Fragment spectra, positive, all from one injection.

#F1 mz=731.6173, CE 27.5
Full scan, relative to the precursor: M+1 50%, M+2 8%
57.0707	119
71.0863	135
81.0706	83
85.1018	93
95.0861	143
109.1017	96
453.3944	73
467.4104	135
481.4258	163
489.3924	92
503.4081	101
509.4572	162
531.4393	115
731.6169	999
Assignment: Best ion formula, uncertain: C44H84NaO6+. RT = 18.0 min.
Fragment ions: 57.0707 C4H9+ | 71.0863 C5H11+ | 81.0706 C6H9+ | 85.1018 C6H13+ | 95.0861 C7H11+ | 109.1017 C8H13+ | 453.3944 C26H54NaO4+ | 489.3924 C29H54NaO4+ | 503.4081 C30H56NaO4+ | 531.4393 C32H60NaO4+ | 731.6169 C44H84NaO6+ precursor

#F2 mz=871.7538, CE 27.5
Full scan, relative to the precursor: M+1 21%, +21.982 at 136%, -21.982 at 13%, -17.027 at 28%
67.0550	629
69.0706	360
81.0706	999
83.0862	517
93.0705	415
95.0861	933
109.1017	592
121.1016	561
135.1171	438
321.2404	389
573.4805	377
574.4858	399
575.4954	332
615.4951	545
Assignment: Best ion formula, uncertain: C54H99N2O6+. This ion alone may not settle the call. RT = 17.8 min.
Fragment ions: 67.0550 C5H7+ | 69.0706 C5H9+ | 81.0706 C6H9+ | 83.0862 C6H11+ | 93.0705 C7H9+ | 95.0861 C7H11+ | 109.1017 C8H13+ | 321.2404 C15H33N2O5+ | 574.4858 C36H64NO4+ | 575.4954 C36H65NO4+•

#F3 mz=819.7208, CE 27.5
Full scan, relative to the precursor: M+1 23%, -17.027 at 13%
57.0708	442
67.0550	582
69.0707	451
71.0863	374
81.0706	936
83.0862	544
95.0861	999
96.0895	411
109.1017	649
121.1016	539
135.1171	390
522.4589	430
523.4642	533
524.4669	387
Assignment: Best ion formula, uncertain: C50H95N2O6+. This ion alone may not settle the call. RT = 17.8 min.
Fragment ions: 57.0708 C4H9+ | 67.0550 C5H7+ | 69.0707 C5H9+ | 71.0863 C5H11+ | 81.0706 C6H9+ | 83.0862 C6H11+ | 95.0861 C7H11+ | 109.1017 C8H13+

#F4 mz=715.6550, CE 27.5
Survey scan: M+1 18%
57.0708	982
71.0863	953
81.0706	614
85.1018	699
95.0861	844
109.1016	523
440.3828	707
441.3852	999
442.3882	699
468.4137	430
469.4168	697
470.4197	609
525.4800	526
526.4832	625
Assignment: Small ions: 109.1016 C8H13+, 95.0861 C7H11+, 85.1018 C6H13+, 81.0706 C6H9+, 71.0863 C5H11+. Formula: undetermined. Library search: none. RT = 17.6 min

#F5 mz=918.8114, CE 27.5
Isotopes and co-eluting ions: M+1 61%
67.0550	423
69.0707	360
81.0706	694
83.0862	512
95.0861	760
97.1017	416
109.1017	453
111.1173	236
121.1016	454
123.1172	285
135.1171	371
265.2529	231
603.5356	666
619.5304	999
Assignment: Best ion formula, uncertain: C57H108NO7+. RT = 17.9 min.
Fragment ions: 67.0550 C5H7+ | 69.0707 C5H9+ | 81.0706 C6H9+ | 83.0862 C6H11+ | 95.0861 C7H11+ | 97.1017 C7H13+ | 109.1017 C8H13+ | 111.1173 C8H15+ | 603.5356 C39H71O4+

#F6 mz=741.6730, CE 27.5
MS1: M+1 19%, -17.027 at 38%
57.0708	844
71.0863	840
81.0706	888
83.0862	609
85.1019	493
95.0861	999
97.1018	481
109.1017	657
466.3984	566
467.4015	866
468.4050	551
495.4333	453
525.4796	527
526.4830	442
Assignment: Small ions: 109.1017 C8H13+, 97.1018 C7H13+, 95.0861 C7H11+, 85.1019 C6H13+, 83.0862 C6H11+, 81.0706 C6H9+, 71.0863 C5H11+. Formula: undetermined. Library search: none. RT = 17.7 min

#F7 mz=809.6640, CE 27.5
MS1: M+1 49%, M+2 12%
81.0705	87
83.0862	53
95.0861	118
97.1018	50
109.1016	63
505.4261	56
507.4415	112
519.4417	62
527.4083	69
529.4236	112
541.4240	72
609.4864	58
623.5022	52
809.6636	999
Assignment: Best ion formula, uncertain: C50H90NaO6+. RT = 17.9 min.
Fragment ions: 81.0705 C6H9+ | 83.0862 C6H11+ | 95.0861 C7H11+ | 97.1018 C7H13+ | 109.1016 C8H13+ | 527.4083 C32H56NaO4+ | 529.4236 C32H58NaO4+ | 541.4240 C33H58NaO4+ | 609.4864 C38H66NaO4+ | 623.5022 C39H68NaO4+ | 809.6636 C50H90NaO6+ precursor

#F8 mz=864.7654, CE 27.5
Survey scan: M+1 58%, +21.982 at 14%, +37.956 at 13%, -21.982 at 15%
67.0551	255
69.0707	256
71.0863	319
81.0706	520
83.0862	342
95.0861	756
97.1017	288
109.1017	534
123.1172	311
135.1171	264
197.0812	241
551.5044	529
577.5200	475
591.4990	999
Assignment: Composition C53H102NO7+; not identified further. Class: Glycerolipids. RT = 17.8 min.
Fragment ions: 67.0551 C5H7+ | 69.0707 C5H9+ | 71.0863 C5H11+ | 81.0706 C6H9+ | 83.0862 C6H11+ | 95.0861 C7H11+ | 97.1017 C7H13+ | 109.1017 C8H13+ | 197.0812 C10H13O4+ | 551.5044 C35H67O4+ | 577.5200 C37H69O4+

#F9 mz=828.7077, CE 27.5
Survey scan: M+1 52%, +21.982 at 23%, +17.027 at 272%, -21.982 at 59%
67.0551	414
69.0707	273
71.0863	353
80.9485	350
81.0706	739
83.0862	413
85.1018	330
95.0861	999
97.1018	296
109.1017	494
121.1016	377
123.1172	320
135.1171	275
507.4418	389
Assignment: Best ion formula, uncertain: C52H94NO6+. RT = 17.7 min.
Fragment ions: 67.0551 C5H7+ | 69.0707 C5H9+ | 71.0863 C5H11+ | 81.0706 C6H9+ | 83.0862 C6H11+ | 85.1018 C6H13+ | 95.0861 C7H11+ | 97.1018 C7H13+ | 109.1017 C8H13+ | 507.4418 C32H59O4+

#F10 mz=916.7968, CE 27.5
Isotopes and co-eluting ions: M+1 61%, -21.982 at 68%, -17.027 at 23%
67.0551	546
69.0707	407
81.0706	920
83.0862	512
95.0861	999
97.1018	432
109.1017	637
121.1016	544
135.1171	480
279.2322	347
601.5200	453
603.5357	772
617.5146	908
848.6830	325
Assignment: Best ion formula, uncertain: C57H106NO7+. RT = 17.7 min.
Fragment ions: 67.0551 C5H7+ | 69.0707 C5H9+ | 81.0706 C6H9+ | 83.0862 C6H11+ | 95.0861 C7H11+ | 97.1018 C7H13+ | 109.1017 C8H13+ | 601.5200 C39H69O4+ | 603.5357 C39H71O4+

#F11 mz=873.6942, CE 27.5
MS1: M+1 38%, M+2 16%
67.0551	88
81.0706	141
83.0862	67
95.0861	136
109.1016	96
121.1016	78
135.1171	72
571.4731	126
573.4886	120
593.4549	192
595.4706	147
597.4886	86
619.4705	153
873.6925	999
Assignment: Small ions: 109.1016 C8H13+, 95.0861 C7H11+, 83.0862 C6H11+, 81.0706 C6H9+, 67.0551 C5H7+. Formula: undetermined. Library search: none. RT = 17.6 min

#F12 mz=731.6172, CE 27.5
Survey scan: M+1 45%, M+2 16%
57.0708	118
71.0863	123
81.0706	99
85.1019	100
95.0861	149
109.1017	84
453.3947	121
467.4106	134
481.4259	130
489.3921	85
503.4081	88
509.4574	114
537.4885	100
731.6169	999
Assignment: Best ion formula, uncertain: C44H84NaO6+. RT = 17.7 min.
Fragment ions: 57.0708 C4H9+ | 71.0863 C5H11+ | 81.0706 C6H9+ | 85.1019 C6H13+ | 95.0861 C7H11+ | 109.1017 C8H13+ | 503.4081 C30H56NaO4+ | 731.6169 C44H84NaO6+ precursor

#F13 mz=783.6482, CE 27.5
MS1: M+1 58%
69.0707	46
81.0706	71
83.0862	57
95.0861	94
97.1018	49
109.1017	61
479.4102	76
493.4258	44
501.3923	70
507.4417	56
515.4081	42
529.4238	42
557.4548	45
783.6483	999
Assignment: C48H88NaO6+; most likely C48H88O6 as [M+Na]+. No structure assigned. Class: Glycerolipids. RT = 17.8 min.
Fragment ions: 69.0707 C5H9+ | 81.0706 C6H9+ | 83.0862 C6H11+ | 95.0861 C7H11+ | 97.1018 C7H13+ | 109.1017 C8H13+ | 493.4258 C29H58NaO4+ | 501.3923 C30H54NaO4+ | 515.4081 C31H56NaO4+ | 529.4238 C32H58NaO4+ | 557.4548 C34H62NaO4+ | 783.6483 C48H88NaO6+ precursor

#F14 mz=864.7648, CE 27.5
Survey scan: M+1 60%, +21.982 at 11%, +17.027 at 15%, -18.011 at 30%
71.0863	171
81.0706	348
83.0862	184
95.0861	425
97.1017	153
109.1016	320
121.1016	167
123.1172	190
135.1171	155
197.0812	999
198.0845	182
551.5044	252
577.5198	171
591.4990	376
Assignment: Best ion formula, uncertain: C53H102NO7+. RT = 17.6 min.
Fragment ions: 71.0863 C5H11+ | 81.0706 C6H9+ | 83.0862 C6H11+ | 95.0861 C7H11+ | 97.1017 C7H13+ | 109.1016 C8H13+ | 197.0812 C10H13O4+ | 551.5044 C35H67O4+

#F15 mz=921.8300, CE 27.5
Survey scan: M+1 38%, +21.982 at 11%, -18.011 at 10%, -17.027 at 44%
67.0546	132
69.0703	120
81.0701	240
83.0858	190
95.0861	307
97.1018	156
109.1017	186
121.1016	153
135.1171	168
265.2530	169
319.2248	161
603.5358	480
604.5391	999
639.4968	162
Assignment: Small ions: 109.1017 C8H13+, 97.1018 C7H13+, 95.0861 C7H11+, 83.0858 C6H11+, 81.0701 C6H9+, 69.0703 C5H9+, 67.0546 C5H7+. Formula: undetermined. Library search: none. RT = 17.9 min

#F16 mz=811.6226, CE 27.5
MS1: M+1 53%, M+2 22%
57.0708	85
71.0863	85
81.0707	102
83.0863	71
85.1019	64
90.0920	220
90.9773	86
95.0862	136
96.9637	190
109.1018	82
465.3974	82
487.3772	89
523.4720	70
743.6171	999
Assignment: Composition C49H88KO6+; not identified further. This ion alone may not settle the call. RT = 17.6 min

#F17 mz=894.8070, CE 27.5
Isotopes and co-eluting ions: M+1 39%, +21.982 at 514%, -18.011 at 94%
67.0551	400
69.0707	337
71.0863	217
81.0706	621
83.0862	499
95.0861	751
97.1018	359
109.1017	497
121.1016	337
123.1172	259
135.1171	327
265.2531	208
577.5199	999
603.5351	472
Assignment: Small ions: 109.1017 C8H13+, 97.1018 C7H13+, 95.0861 C7H11+, 83.0862 C6H11+, 81.0706 C6H9+, 71.0863 C5H11+, 69.0707 C5H9+, 67.0551 C5H7+. Formula: undetermined. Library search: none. RT = 17.6 min

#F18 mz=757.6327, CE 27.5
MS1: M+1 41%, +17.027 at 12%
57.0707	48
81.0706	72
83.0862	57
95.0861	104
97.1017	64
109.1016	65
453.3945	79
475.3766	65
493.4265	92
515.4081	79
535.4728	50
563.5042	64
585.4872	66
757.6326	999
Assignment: Best ion formula, uncertain: C46H86NaO6+. RT = 17.6 min.
Fragment ions: 57.0707 C4H9+ | 81.0706 C6H9+ | 83.0862 C6H11+ | 95.0861 C7H11+ | 97.1017 C7H13+ | 109.1016 C8H13+ | 475.3766 C28H52NaO4+ | 515.4081 C31H56NaO4+ | 535.4728 C32H64NaO4+ | 585.4872 C36H66NaO4+ | 757.6326 C46H86NaO6+ precursor

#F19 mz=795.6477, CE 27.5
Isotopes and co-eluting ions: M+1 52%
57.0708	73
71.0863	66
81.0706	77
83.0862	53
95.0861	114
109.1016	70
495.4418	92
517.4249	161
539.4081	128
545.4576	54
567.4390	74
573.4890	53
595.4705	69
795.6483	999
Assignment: C49H88NaO6+; most likely C49H88O6 as [M+Na]+. No structure assigned. Class: Glycerolipids. RT = 17.8 min.
Fragment ions: 57.0708 C4H9+ | 71.0863 C5H11+ | 81.0706 C6H9+ | 83.0862 C6H11+ | 95.0861 C7H11+ | 109.1016 C8H13+ | 517.4249 C31H58NaO4+ | 539.4081 C33H56NaO4+ | 595.4705 C37H64NaO4+ | 795.6483 C49H88NaO6+ precursor

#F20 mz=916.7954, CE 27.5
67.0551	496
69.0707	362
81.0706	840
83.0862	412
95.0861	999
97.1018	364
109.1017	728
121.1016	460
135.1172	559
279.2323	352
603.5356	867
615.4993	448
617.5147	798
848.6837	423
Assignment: Best ion formula, uncertain: C57H106NO7+. The spectrum may be mixed. RT = 17.9 min.
Fragment ions: 67.0551 C5H7+ | 69.0707 C5H9+ | 81.0706 C6H9+ | 83.0862 C6H11+ | 95.0861 C7H11+ | 97.1018 C7H13+ | 109.1017 C8H13+ | 279.2323 C18H31O2+ | 603.5356 C39H71O4+ | 615.4993 C39H67O5+

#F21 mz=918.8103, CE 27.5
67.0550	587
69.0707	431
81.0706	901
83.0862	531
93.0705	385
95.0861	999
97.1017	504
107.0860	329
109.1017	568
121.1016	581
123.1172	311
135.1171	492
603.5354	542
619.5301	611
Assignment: Best ion formula, uncertain: C57H108NO7+. The spectrum may be mixed. RT = 17.7 min.
Fragment ions: 67.0550 C5H7+ | 69.0707 C5H9+ | 81.0706 C6H9+ | 83.0862 C6H11+ | 93.0705 C7H9+ | 95.0861 C7H11+ | 97.1017 C7H13+ | 107.0860 C8H11+ | 109.1017 C8H13+

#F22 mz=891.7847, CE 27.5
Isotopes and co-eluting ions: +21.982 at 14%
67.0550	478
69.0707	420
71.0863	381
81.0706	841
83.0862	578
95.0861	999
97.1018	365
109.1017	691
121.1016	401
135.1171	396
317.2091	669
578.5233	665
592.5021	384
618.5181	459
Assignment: Best ion formula, uncertain: C55H104NO7+. RT = 18.0 min

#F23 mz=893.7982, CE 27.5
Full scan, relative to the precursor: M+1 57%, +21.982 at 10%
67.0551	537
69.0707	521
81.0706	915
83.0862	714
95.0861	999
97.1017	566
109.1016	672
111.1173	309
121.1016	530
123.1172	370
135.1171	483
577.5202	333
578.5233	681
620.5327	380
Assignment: Best ion formula, uncertain: C55H106NO7+. RT = 17.6 min

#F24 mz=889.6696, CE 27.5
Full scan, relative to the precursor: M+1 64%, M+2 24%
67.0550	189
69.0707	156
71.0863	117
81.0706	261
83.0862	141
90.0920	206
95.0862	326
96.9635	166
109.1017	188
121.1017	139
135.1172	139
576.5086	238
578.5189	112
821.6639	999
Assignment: Composition C55H94KO6+; not identified further. Class: Glycerolipids. This ion alone may not settle the call. RT = 17.9 min.
Fragment ions: 67.0550 C5H7+ | 69.0707 C5H9+ | 71.0863 C5H11+ | 81.0706 C6H9+ | 83.0862 C6H11+ | 95.0862 C7H11+ | 109.1017 C8H13+

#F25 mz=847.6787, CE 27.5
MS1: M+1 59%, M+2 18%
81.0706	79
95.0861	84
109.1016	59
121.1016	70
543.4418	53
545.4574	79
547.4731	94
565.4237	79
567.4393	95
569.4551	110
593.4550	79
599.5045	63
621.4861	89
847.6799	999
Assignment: Best ion formula, uncertain: C53H92NaO6+. RT = 17.6 min.
Fragment ions: 81.0706 C6H9+ | 95.0861 C7H11+ | 109.1016 C8H13+ | 565.4237 C35H58NaO4+ | 567.4393 C35H60NaO4+ | 569.4551 C35H62NaO4+ | 593.4550 C37H62NaO4+ | 847.6799 C53H92NaO6+ precursor

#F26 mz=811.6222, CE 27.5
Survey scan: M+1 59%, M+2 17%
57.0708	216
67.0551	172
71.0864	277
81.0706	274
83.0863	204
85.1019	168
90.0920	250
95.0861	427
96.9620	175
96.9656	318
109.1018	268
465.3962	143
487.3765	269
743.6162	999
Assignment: Composition C49H88KO6+; not identified further. Class: Glycerolipids. This ion alone may not settle the call. RT = 17.8 min.
Fragment ions: 57.0708 C4H9+ | 67.0551 C5H7+ | 71.0864 C5H11+ | 81.0706 C6H9+ | 83.0863 C6H11+ | 85.1019 C6H13+ | 95.0861 C7H11+ | 109.1018 C8H13+ | 465.3962 C29H53O4+

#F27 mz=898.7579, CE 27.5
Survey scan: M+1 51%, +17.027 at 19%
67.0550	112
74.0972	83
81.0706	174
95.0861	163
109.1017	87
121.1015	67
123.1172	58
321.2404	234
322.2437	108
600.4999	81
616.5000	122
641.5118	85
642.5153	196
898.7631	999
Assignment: Small ions: 109.1017 C8H13+, 95.0861 C7H11+, 81.0706 C6H9+, 74.0972 C4H12N+, 67.0550 C5H7+. Formula: undetermined. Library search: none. RT = 17.8 min

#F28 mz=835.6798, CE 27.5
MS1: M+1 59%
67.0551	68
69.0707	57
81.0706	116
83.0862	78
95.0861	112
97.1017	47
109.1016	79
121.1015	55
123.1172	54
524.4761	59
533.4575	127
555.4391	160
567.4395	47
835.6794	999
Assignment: Composition C52H92NaO6+; not identified further. Class: Glycerolipids. RT = 18.0 min.
Fragment ions: 67.0551 C5H7+ | 69.0707 C5H9+ | 81.0706 C6H9+ | 83.0862 C6H11+ | 95.0861 C7H11+ | 97.1017 C7H13+ | 109.1016 C8H13+ | 567.4395 C35H60NaO4+ | 835.6794 C52H92NaO6+ precursor

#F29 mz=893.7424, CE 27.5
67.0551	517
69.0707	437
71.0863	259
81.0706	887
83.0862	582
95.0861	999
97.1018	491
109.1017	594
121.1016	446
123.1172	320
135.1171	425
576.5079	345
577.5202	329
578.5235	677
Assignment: Best ion formula, uncertain: C57H98NO6+. The spectrum may be mixed. RT = 17.6 min

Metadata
Organism or sample type: Homo sapiens
MS platform: Thermo Q Exactive Orbitrap
Study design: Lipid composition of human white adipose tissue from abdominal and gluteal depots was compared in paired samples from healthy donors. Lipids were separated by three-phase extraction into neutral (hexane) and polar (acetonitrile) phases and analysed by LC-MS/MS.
Material: adipose tissue
Clinical group: healthy
Extract: hexane phase (neutral lipids)
Run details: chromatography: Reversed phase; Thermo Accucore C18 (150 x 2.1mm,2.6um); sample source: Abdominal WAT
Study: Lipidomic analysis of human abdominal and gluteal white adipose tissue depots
